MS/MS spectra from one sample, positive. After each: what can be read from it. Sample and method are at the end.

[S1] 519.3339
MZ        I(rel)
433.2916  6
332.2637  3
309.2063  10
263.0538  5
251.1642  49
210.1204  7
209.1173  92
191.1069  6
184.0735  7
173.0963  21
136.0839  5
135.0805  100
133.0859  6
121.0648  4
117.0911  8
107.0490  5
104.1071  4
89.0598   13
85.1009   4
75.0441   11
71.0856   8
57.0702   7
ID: Ion formula probably C30H47O7+. (p = 0.61). RT 410 s.
Peaks: 309.2063 = C18H29O4+ | 251.1642 = C15H23O3+ | 209.1173 = C12H17O3+ | 191.1069 = C12H15O2+ | 173.0963 = C12H13O+ | 135.0805 = C9H11O+ | 117.0911 = C6H13O2+ | 107.0490 = C7H7O+ | 75.0441 = C3H7O2+ | 71.0856 = C5H11+ | 57.0702 = C4H9+

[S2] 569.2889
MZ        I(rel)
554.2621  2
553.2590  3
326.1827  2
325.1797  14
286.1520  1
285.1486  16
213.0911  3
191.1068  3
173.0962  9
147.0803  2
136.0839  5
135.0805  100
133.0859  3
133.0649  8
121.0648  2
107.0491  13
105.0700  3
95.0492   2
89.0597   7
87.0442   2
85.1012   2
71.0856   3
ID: [M+H]+ of C36H40O6; a weak lead is CC(C)(c1ccc(O)cc1)c1ccc(OCC(O)COc2ccc(C(C)(C)c3ccc(OCC4CO4)cc3)cc2)cc1 or something close to it. Likely class: Benzene and substituted derivatives. (p = 0.51). RT 410 s.
Peaks: 325.1797 = C21H25O3+ | 285.1486 = C18H21O3+ | 173.0962 = C12H13O+ | 135.0805 = C9H11O+ | 133.0649 = C9H9O+ | 107.0491 = C7H7O+
Ranked candidates for C36H40O6 [M+H]+: CC1(C)c2ccc(cc2)OCC(O)COc2ccc(cc2)C(C)(C)c2ccc(cc2)OCC(O)COc2ccc1cc2 0.30 | CC(C)(c1ccc(O)cc1)c1ccc(OCC(O)COc2ccc(C(C)(C)c3ccc(OCC4CO4)cc3)cc2)cc1 0.25 | other 0.45

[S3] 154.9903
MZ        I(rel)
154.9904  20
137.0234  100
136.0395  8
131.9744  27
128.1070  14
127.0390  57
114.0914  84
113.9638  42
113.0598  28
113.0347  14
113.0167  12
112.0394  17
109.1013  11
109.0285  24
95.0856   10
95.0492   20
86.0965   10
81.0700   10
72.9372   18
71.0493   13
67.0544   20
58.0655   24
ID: Reads as iron adduct ion (FeC4H7N2O+). This scan alone may not settle the call. (p = 0.91). RT 413 s.

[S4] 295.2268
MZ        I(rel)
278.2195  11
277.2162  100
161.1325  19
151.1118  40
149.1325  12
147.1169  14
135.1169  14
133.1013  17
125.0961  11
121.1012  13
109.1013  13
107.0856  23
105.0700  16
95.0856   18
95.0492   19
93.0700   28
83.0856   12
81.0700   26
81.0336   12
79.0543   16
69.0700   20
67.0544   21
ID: A weak lead: FA 18:3;O, C18H30O3, [M+H]+. (p = 0.56). RT 413 s.
Peaks: 277.2162 = C18H29O2+ (loss of H2O) | 161.1325 = C12H17+ (loss of C6H14O3) | 151.1118 = C10H15O+ (loss of C8H16O2) | 149.1325 = C11H17+ (loss of C7H14O3) | 147.1169 = C11H15+ (loss of C7H16O3) | 135.1169 = C10H15+ (loss of C8H16O3) | 133.1013 = C10H13+ (loss of C8H18O3) | 125.0961 = C8H13O+ (loss of C10H18O2) | 109.1013 = C8H13+ (loss of C10H18O3) | 107.0856 = C8H11+ (loss of C10H20O3) | 105.0700 = C8H9+ (loss of C10H22O3) | 95.0856 = C7H11+ | 95.0492 = C6H7O+ | 93.0700 = C7H9+ | 83.0856 = C6H11+ | 81.0700 = C6H9+ | 81.0336 = C5H5O+ | 79.0543 = C6H7+ | 69.0700 = C5H9+ | 67.0544 = C5H7+

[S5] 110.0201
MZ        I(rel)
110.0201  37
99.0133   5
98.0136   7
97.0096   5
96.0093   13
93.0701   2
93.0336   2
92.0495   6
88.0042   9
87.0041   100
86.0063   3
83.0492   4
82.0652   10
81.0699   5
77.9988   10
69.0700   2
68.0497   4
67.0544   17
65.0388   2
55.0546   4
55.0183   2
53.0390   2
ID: No formula scored well. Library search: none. RT 414 s.

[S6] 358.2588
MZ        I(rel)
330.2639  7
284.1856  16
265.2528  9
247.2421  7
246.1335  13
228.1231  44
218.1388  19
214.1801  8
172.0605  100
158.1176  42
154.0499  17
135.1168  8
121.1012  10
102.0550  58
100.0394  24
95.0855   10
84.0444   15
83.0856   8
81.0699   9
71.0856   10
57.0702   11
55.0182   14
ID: C19H36NO5+; most likely C19H35NO5 as [M+H]+. No structure assigned. Likely class: Carboxylic acids and derivatives. (p = 0.88). RT 417 s.
Peaks: 330.2639 = C18H36NO4+ (loss of CO) | 284.1856 = C15H26NO4+ (loss of C4H10O) | 265.2528 = C18H33O+ (loss of CH3NO4) | 247.2421 = C18H31+ (loss of CH5NO5) | 246.1335 = C11H20NO5+ (loss of C8H16) | 228.1231 = C11H18NO4+ (loss of C8H18O) | 218.1388 = C10H20NO4+ (loss of C9H16O) | 214.1801 = C12H24NO2+ (loss of C7H12O3) | 172.0605 = C7H10NO4+ (loss of C12H26O) | 158.1176 = C8H16NO2+ | 154.0499 = C7H8NO3+ | 135.1168 = C10H15+ | 102.0550 = C4H8NO2+ | 100.0394 = C4H6NO2+ | 95.0855 = C7H11+ | 84.0444 = C4H6NO+ | 83.0856 = C6H11+ | 81.0699 = C6H9+ | 71.0856 = C5H11+ | 57.0702 = C4H9+ | 55.0182 = C3H3O+

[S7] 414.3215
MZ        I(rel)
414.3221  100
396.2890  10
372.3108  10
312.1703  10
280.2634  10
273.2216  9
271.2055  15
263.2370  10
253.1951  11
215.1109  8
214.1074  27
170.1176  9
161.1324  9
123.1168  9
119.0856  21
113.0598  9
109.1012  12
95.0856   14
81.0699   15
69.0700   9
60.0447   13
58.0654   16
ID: Ion formula probably C23H44NO5+. (p = 0.55). RT 417 s.
Peaks: 414.3221 = precursor | 372.3108 = C21H42NO4+ (loss of C2H2O) | 280.2634 = C18H34NO+ (loss of C5H10O4) | 263.2370 = C18H31O+ (loss of C5H13NO4) | 214.1074 = C10H16NO4+ | 170.1176 = C9H16NO2+ | 161.1324 = C12H17+ | 123.1168 = C9H15+ | 119.0856 = C9H11+ | 113.0598 = C6H9O2+ | 109.1012 = C8H13+ | 95.0856 = C7H11+ | 81.0699 = C6H9+ | 69.0700 = C5H9+ | 60.0447 = C2H6NO+ | 58.0654 = C3H8N+

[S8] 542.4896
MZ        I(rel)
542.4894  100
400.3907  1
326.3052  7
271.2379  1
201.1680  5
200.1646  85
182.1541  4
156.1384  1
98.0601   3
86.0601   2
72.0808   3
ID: Ion formula probably C31H64N3O4+. (p = 0.58). RT 418 s.
Peaks: 542.4894 = precursor | 326.3052 = C20H40NO2+ | 200.1646 = C11H22NO2+ | 182.1541 = C11H20NO+

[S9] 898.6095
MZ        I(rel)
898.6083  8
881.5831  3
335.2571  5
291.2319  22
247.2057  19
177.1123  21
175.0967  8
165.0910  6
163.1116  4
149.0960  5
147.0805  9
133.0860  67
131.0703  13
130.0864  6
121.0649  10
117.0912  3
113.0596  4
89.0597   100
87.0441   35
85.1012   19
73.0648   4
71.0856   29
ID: [M+NH4]+ of C45H84O16; a weak lead is CCCCCCCCCc1ccc(OCCOCCOCCOCCOCCOCCOCCOCCOCCOCCOCCOCCOCCOCCOCCO)cc1 or something close to it. (p = 0.52). RT 419 s.
Peaks: 898.6083 = precursor | 335.2571 = C21H35O3+ | 291.2319 = C19H31O2+ | 247.2057 = C17H27O+ | 177.1123 = C8H17O4+ | 175.0967 = C8H15O4+ | 165.0910 = C10H13O2+ | 149.0960 = C10H13O+ | 147.0805 = C10H11O+ | 133.0860 = C6H13O3+ | 131.0703 = C6H11O3+ | 121.0649 = C8H9O+ | 89.0597 = C4H9O2+ | 87.0441 = C4H7O2+ | 85.1012 = C6H13+ | 71.0856 = C5H11+
Ranked candidates for C45H84O16 [M+NH4]+: CCCCCCCCCc1ccc(OCCOCCOCCOCCOCCOCCOCCOCCOCCOCCOCCOCCOCCOCCOCCO)cc1 0.39 | CCC(C)CCC(CC)c1ccc(OCCOCCOCCOCCOCCOCCOCCOCCOCCOCCOCCOCCOCCOCCOCCO)cc1 0.04 | other 0.57

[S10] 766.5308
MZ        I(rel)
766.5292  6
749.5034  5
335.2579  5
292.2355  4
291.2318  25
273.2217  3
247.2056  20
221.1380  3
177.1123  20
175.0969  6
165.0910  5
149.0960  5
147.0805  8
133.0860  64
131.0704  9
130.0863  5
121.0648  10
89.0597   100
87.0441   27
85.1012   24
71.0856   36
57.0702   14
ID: [M+NH4]+ of C39H72O13; a weak lead is CCCCCCCCCc1ccc(OCCOCCOCCOCCOCCOCCOCCOCCOCCOCCOCCOCCO)cc1 or something close to it. (p = 0.52). RT 419 s.
Peaks: 766.5292 = precursor | 749.5034 = C39H73O13+ (loss of NH3) | 335.2579 = C21H35O3+ | 291.2318 = C19H31O2+ | 247.2056 = C17H27O+ | 177.1123 = C8H17O4+ | 175.0969 = C8H15O4+ | 165.0910 = C10H13O2+ | 149.0960 = C10H13O+ | 147.0805 = C10H11O+ | 133.0860 = C6H13O3+ | 131.0704 = C6H11O3+ | 121.0648 = C8H9O+ | 89.0597 = C4H9O2+ | 87.0441 = C4H7O2+ | 85.1012 = C6H13+ | 71.0856 = C5H11+ | 57.0702 = C4H9+
Ranked candidates for C39H72O13 [M+NH4]+: CCCCCCCCCc1ccc(OCCOCCOCCOCCOCCOCCOCCOCCOCCOCCOCCOCCO)cc1 0.33 | CCCCCCC(C)(C)c1ccc(OCCOCCOCCOCCOCCOCCOCCOCCOCCOCCOCCOCCO)cc1 0.04 | other 0.63

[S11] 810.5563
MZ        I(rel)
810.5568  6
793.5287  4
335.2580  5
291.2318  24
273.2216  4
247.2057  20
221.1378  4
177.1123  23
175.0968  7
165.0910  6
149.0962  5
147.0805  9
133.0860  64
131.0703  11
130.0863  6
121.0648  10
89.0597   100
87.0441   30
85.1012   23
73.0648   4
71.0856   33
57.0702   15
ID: [M+NH4]+ of C41H76O14; a weak lead is CCCCCCCCCc1ccc(OCCOCCOCCOCCOCCOCCOCCOCCOCCOCCOCCOCCOCCO)cc1 or something close to it. (p = 0.52). RT 419 s.
Peaks: 810.5568 = precursor | 335.2580 = C21H35O3+ | 291.2318 = C19H31O2+ | 247.2057 = C17H27O+ | 177.1123 = C8H17O4+ | 175.0968 = C8H15O4+ | 165.0910 = C10H13O2+ | 149.0962 = C10H13O+ | 147.0805 = C10H11O+ | 133.0860 = C6H13O3+ | 131.0703 = C6H11O3+ | 121.0648 = C8H9O+ | 89.0597 = C4H9O2+ | 87.0441 = C4H7O2+ | 85.1012 = C6H13+ | 71.0856 = C5H11+ | 57.0702 = C4H9+
Ranked candidates for C41H76O14 [M+NH4]+: CCCCCCCCCc1ccc(OCCOCCOCCOCCOCCOCCOCCOCCOCCOCCOCCOCCOCCO)cc1 0.23 | CCCCCCC(C)(C)c1ccc(OCCOCCOCCOCCOCCOCCOCCOCCOCCOCCOCCOCCOCCO)cc1 0.05 | CCC(C)CCC(CC)c1ccc(OCCOCCOCCOCCOCCOCCOCCOCCOCCOCCOCCOCCOCCO)cc1 0.05 | CCCCCC(C)(CC)c1ccc(OCCOCCOCCOCCOCCOCCOCCOCCOCCOCCOCCOCCOCCO)cc1 0.03 | other 0.64

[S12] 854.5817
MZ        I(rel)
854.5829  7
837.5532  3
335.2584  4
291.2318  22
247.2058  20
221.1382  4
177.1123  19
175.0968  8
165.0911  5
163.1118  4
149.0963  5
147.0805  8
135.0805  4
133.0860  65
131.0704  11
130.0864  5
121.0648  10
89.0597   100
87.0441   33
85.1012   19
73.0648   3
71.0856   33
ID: [M+NH4]+ of C43H80O15; a weak lead is CCCCCCCCCc1ccc(OCCOCCOCCOCCOCCOCCOCCOCCOCCOCCOCCOCCOCCOCCO)cc1 or something close to it. Likely class: Phenol ethers. (p = 0.52). RT 420 s.
Peaks: 854.5829 = precursor | 291.2318 = C19H31O2+ | 247.2058 = C17H27O+ | 177.1123 = C8H17O4+ | 175.0968 = C8H15O4+ | 165.0911 = C10H13O2+ | 149.0963 = C10H13O+ | 147.0805 = C10H11O+ | 133.0860 = C6H13O3+ | 131.0704 = C6H11O3+ | 121.0648 = C8H9O+ | 89.0597 = C4H9O2+ | 87.0441 = C4H7O2+ | 85.1012 = C6H13+ | 71.0856 = C5H11+
Ranked candidates for C43H80O15 [M+NH4]+: CCCCCCCCCc1ccc(OCCOCCOCCOCCOCCOCCOCCOCCOCCOCCOCCOCCOCCOCCO)cc1 0.33 | CCC(C)CCC(CC)c1ccc(OCCOCCOCCOCCOCCOCCOCCOCCOCCOCCOCCOCCOCCOCCO)cc1 0.06 | CCCCCCC(C)(C)c1ccc(OCCOCCOCCOCCOCCOCCOCCOCCOCCOCCOCCOCCOCCOCCO)cc1 0.04 | other 0.57

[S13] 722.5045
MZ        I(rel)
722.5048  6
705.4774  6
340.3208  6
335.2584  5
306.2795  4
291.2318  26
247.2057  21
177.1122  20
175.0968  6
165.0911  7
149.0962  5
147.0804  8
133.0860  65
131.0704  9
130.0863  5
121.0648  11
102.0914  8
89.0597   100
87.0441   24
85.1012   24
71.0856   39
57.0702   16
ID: [M+NH4]+ of C37H68O12; a weak lead is CCCCCCCCCc1ccc(OCCOCCOCCOCCOCCOCCOCCOCCOCCOCCOCCO)cc1 or something close to it. Likely class: Phenol ethers. (p = 0.52). RT 420 s.
Peaks: 722.5048 = precursor | 705.4774 = C37H69O12+ (loss of NH3) | 340.3208 = C21H42NO2+ | 335.2584 = C21H35O3+ | 291.2318 = C19H31O2+ | 247.2057 = C17H27O+ | 177.1122 = C8H17O4+ | 175.0968 = C8H15O4+ | 165.0911 = C10H13O2+ | 149.0962 = C10H13O+ | 147.0804 = C10H11O+ | 133.0860 = C6H13O3+ | 131.0704 = C6H11O3+ | 121.0648 = C8H9O+ | 89.0597 = C4H9O2+ | 87.0441 = C4H7O2+ | 85.1012 = C6H13+ | 71.0856 = C5H11+ | 57.0702 = C4H9+
Ranked candidates for C37H68O12 [M+NH4]+: CCCCCCCCCc1ccc(OCCOCCOCCOCCOCCOCCOCCOCCOCCOCCOCCO)cc1 0.37 | CCCCCCC(C)(C)c1ccc(OCCOCCOCCOCCOCCOCCOCCOCCOCCOCCOCCO)cc1 0.11 | CCC(C)CCC(CC)c1ccc(OCCOCCOCCOCCOCCOCCOCCOCCOCCOCCOCCO)cc1 0.06 | other 0.46

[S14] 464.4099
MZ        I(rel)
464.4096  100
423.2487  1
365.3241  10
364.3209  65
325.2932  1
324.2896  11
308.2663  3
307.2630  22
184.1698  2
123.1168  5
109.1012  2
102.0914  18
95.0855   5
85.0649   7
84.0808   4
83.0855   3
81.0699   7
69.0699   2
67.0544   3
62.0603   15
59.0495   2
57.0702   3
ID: C29H54NO3+; most likely C29H53NO3 as [M+H]+. No structure assigned. Likely class: Fatty Acyls. (p = 0.82). RT 422 s.
Peaks: 464.4096 = precursor | 364.3209 = C23H42NO2+ (loss of C6H12O) | 324.2896 = C20H38NO2+ (loss of C9H16O) | 307.2630 = C20H35O2+ (loss of C9H19NO) | 123.1168 = C9H15+ | 102.0914 = C5H12NO+ | 95.0855 = C7H11+ | 85.0649 = C5H9O+ | 84.0808 = C5H10N+ | 81.0699 = C6H9+ | 67.0544 = C5H7+ | 62.0603 = C2H8NO+ | 57.0702 = C4H9+
Ranked candidates for C29H53NO3 [M+H]+: CCCCCC=CCC=CCCCCCCCC(=O)OCCN1C(C)(C)CC(O)CC1(C)C (in silico) 0.20 | other 0.80

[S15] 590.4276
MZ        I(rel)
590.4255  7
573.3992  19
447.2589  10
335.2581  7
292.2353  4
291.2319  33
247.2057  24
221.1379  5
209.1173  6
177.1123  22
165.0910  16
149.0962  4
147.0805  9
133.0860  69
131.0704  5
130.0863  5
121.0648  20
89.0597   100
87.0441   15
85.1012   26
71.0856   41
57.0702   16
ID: [M+NH4]+ of C31H56O9; a weak lead is CCCCCCCCCc1ccc(OCCOCCOCCOCCOCCOCCOCCOCCO)cc1 or something close to it. Likely class: Phenol ethers. (p = 0.52). RT 422 s.
Peaks: 590.4255 = precursor | 573.3992 = C31H57O9+ (loss of NH3) | 447.2589 = C22H39O9+ (loss of C9H21N) | 291.2319 = C19H31O2+ | 247.2057 = C17H27O+ | 209.1173 = C12H17O3+ | 165.0910 = C10H13O2+ | 147.0805 = C10H11O+ | 131.0704 = C6H11O3+ | 121.0648 = C8H9O+ | 87.0441 = C4H7O2+ | 85.1012 = C6H13+ | 71.0856 = C5H11+ | 57.0702 = C4H9+
Ranked candidates for C31H56O9 [M+NH4]+: CCCCCCCCCc1ccc(OCCOCCOCCOCCOCCOCCOCCOCCO)cc1 0.30 | CCCCCCC(C)(C)c1ccc(OCCOCCOCCOCCOCCOCCOCCOCCO)cc1 0.20 | other 0.50

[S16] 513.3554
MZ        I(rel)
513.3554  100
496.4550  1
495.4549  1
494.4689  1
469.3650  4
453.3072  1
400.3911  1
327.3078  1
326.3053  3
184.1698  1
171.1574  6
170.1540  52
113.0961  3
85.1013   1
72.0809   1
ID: Composition C30H50NaO5+; not identified further. This ion alone may not settle the call. RT 423 s.

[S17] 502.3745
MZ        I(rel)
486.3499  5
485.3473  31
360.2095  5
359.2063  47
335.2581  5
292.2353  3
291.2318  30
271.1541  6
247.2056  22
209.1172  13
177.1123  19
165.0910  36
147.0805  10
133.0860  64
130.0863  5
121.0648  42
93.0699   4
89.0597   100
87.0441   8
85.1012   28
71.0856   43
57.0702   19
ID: [M+NH4]+ of C27H48O7; a weak lead is CCCCCCCCCc1ccc(OCCOCCOCCOCCOCCOCCO)cc1 or something close to it. Likely class: Benzene and substituted derivatives. (p = 0.51). RT 425 s.
Peaks: 485.3473 = C27H49O7+ (loss of NH3) | 359.2063 = C18H31O7+ (loss of C9H21N) | 271.1541 = C14H23O5+ | 247.2056 = C17H27O+ | 209.1172 = C12H17O3+ | 165.0910 = C10H13O2+ | 147.0805 = C10H11O+ | 121.0648 = C8H9O+ | 87.0441 = C4H7O2+ | 85.1012 = C6H13+ | 71.0856 = C5H11+ | 57.0702 = C4H9+
Ranked candidates for C27H48O7 [M+NH4]+: CCCCCCC(C)(C)c1ccc(OCCOCCOCCOCCOCCOCCO)cc1 0.21 | CCCCCCCCCc1ccc(OCCOCCOCCOCCOCCOCCO)cc1 0.14 | other 0.65

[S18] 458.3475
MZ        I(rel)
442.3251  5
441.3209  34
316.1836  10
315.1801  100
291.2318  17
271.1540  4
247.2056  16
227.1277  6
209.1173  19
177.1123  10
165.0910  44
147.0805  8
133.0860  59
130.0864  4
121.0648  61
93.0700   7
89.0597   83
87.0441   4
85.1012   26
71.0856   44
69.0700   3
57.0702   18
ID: [M+NH4]+ of C25H44O6; a weak lead is CCCCCCCCCc1ccc(OCCOCCOCCOCCOCCO)cc1 or something close to it. Likely class: Benzene and substituted derivatives. (p = 0.51). RT 426 s.
Peaks: 441.3209 = C25H45O6+ (loss of NH3) | 315.1801 = C16H27O6+ (loss of C9H21N) | 271.1540 = C14H23O5+ (loss of C11H25NO) | 247.2056 = C17H27O+ | 227.1277 = C12H19O4+ | 209.1173 = C12H17O3+ | 165.0910 = C10H13O2+ | 147.0805 = C10H11O+ | 121.0648 = C8H9O+ | 93.0700 = C7H9+ | 87.0441 = C4H7O2+ | 85.1012 = C6H13+ | 71.0856 = C5H11+ | 57.0702 = C4H9+
Ranked candidates for C25H44O6 [M+NH4]+: CCCCCCC(C)(C)c1ccc(OCCOCCOCCOCCOCCO)cc1 0.28 | CCCCCCCCCc1ccc(OCCOCCOCCOCCOCCO)cc1 0.14 | other 0.58

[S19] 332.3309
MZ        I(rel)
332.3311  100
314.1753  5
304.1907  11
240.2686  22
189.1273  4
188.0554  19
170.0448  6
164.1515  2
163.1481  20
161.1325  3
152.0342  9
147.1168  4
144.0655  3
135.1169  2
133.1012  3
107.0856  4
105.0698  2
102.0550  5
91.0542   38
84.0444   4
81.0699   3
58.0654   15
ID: [M]+ of C23H42N; probably Benzyl-dimethyl-tetradecylammonium, CCCCCCCCCCCCCC[N+](C)(C)Cc1ccccc1 or a near isomer. (p = 0.90). RT 427 s.
Peaks: 332.3311 = precursor | 240.2686 = C16H34N+ (loss of C7H8) | 163.1481 = C12H19+ (loss of C11H23N) | 161.1325 = C12H17+ (loss of C11H25N) | 147.1168 = C11H15+ (loss of C12H27N) | 135.1169 = C10H15+ (loss of C13H27N) | 133.1012 = C10H13+ (loss of C13H29N) | 107.0856 = C8H11+ | 105.0698 = C8H9+ | 91.0542 = C7H7+ | 81.0699 = C6H9+ | 58.0654 = C3H8N+
Ranked candidates for C23H42N [M]+: Benzyl-dimethyl-tetradecylammonium, CCCCCCCCCCCCCC[N+](C)(C)Cc1ccccc1 0.33 | other 0.67

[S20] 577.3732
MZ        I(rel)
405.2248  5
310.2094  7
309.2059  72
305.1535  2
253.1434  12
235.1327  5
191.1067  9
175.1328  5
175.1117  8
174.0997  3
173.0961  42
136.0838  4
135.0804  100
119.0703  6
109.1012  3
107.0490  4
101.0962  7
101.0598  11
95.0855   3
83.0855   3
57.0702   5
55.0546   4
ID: C33H53O8+; most likely C33H52O8 as [M+H]+. No structure assigned. (p = 0.79). RT 427 s.
Peaks: 309.2059 = C18H29O4+ | 253.1434 = C14H21O4+ | 235.1327 = C14H19O3+ | 191.1067 = C12H15O2+ | 175.1328 = C9H19O3+ | 175.1117 = C12H15O+ | 173.0961 = C12H13O+ | 135.0804 = C9H11O+ | 119.0703 = C5H11O3+ | 101.0962 = C6H13O+ | 101.0598 = C5H9O2+ | 57.0702 = C4H9+
Ranked candidates for C33H52O8 [M+H]+: CCCCOCCOCC(O)COc1ccc(C(C)(C)c2ccc(OCC(O)COCCOCCCC)cc2)cc1 (in silico) 0.17 | other 0.83

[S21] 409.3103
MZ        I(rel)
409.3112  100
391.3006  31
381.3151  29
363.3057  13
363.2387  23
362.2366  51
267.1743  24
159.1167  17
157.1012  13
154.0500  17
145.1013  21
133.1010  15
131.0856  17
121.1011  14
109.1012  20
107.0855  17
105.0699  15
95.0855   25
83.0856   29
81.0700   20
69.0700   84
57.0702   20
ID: Ion formula probably C28H41O2+. (p = 0.81). RT 431 s.
Peaks: 409.3112 = precursor | 391.3006 = C28H39O+ (loss of H2O) | 381.3151 = C27H41O+ (loss of CO) | 363.3057 = C27H39+ (loss of CH2O2) | 267.1743 = C19H23O+ (loss of C9H18O) | 159.1167 = C12H15+ | 157.1012 = C12H13+ | 145.1013 = C11H13+ | 133.1010 = C10H13+ | 131.0856 = C10H11+ | 109.1012 = C8H13+ | 107.0855 = C8H11+ | 105.0699 = C8H9+ | 95.0855 = C7H11+ | 83.0856 = C6H11+ | 81.0700 = C6H9+ | 69.0700 = C5H9+ | 57.0702 = C4H9+

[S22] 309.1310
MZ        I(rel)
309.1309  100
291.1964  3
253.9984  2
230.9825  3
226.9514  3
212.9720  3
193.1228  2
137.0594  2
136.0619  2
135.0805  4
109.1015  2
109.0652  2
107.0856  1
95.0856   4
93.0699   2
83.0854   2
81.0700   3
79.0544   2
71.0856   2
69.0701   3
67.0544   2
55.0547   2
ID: Ion formula probably C14H22NaO6+. This scan alone may not settle the call. (p = 0.71). RT 431 s.
Peaks: 309.1309 = precursor | 193.1228 = C12H17O2+ (loss of C2H5NaO4) | 137.0594 = C8H9O2+ (loss of C6H13NaO4) | 135.0805 = C9H11O+ (loss of C5H11NaO5) | 109.1015 = C8H13+ | 109.0652 = C7H9O+ | 107.0856 = C8H11+ | 95.0856 = C7H11+ | 93.0699 = C7H9+ | 83.0854 = C6H11+ | 81.0700 = C6H9+ | 79.0544 = C6H7+ | 71.0856 = C5H11+ | 69.0701 = C5H9+ | 67.0544 = C5H7+ | 55.0547 = C4H7+

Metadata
Sample origin: Alternaria
Acquired on: Q Exactive
Material: fungal culture extract
Method: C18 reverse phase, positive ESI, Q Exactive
Time: 3 weeks
Extract: ethyl acetate
Study: Chemical and Genetic Fungal Diversity
